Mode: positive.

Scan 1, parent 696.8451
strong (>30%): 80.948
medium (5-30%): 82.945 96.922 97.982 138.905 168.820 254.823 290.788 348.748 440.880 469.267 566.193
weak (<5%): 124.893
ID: Likely inorganic or metal-containing ion. RT = 36 s

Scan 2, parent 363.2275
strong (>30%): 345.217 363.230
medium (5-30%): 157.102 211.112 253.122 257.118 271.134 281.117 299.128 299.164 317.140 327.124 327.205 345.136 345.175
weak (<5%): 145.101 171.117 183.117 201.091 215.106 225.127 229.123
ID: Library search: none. No formula scored well. Neutral losses: H2O to 345.217. Low-mass fragments fit 171.117 C13H15+, 157.102 C12H13+. RT = 266 s

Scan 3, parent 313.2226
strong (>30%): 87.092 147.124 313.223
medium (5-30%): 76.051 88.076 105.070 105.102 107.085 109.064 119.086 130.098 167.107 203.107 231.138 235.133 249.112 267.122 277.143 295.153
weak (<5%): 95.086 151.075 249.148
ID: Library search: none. Candidate ion formulas, none certain: C15H29N4O3+ 0.09. Low-mass fragments fit 147.124 C5H15N4O+, 130.098 C5H12N3O+, 109.064 C7H9O+, 107.085 C8H11+, 105.102 C4H13N2O+, 105.070 C8H9+, 88.076 C4H10NO+, 87.092 C4H11N2+. RT = 341 s

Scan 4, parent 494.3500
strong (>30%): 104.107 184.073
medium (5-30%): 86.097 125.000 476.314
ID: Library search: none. No formula scored well. Low-mass fragments fit 104.107 C5H14NO+, 86.097 C5H12N+. Possible markers: 104.107 (choline). RT = 590 s

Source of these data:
Source given for the study: environmental samples
Acquired on: Q Exactive
Latitude and longitude as deposited: 34.85 N, 121.53 W
Extract: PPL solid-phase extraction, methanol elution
Material: seawater dissolved organic matter
Method: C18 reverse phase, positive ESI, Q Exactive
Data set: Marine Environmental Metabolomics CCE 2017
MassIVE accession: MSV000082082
